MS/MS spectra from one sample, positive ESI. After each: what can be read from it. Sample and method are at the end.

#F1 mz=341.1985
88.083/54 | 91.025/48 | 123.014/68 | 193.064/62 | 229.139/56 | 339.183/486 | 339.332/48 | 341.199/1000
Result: Tentative formulas, best first: C19H25N4O2+ 0.11. Observed at 681 s.

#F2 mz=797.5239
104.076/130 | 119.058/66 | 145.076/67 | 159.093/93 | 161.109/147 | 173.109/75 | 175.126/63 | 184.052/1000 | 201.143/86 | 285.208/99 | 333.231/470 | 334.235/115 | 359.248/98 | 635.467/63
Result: By mass alone: 145.076 C9H9N2+. Observed at 493 s.

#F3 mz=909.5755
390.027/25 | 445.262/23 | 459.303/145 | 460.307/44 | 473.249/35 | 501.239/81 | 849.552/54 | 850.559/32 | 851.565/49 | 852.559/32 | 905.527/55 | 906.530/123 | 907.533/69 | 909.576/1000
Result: Neutral losses: C2H4O2 to 849.552. Observed at 476 s.

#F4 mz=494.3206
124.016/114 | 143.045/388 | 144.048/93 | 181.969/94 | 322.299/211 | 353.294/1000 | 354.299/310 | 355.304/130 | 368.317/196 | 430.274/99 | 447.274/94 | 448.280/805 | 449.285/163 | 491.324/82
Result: By mass alone: 143.045 C5H7N2O3+. Observed at 376 s.

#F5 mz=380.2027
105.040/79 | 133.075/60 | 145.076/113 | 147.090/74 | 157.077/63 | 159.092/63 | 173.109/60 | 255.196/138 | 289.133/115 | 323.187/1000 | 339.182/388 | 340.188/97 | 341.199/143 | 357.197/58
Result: By mass alone: 157.077 C10H9N2+, 145.076 C9H9N2+. Observed at 362 s.

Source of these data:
Source: Sarcophyton glaucum
Acquired on: maXis
Strain: S. glaucum clade F
Material: soft coral crude extract
Setting: West Channel
Latitude and longitude as deposited: 7.54 N, 134.47 E
Method: C18 reverse phase, ESI positive, maXis
Extract: dichloromethane-methanol (1:1)
Dataset: Sarcophyton coral samples from Palau
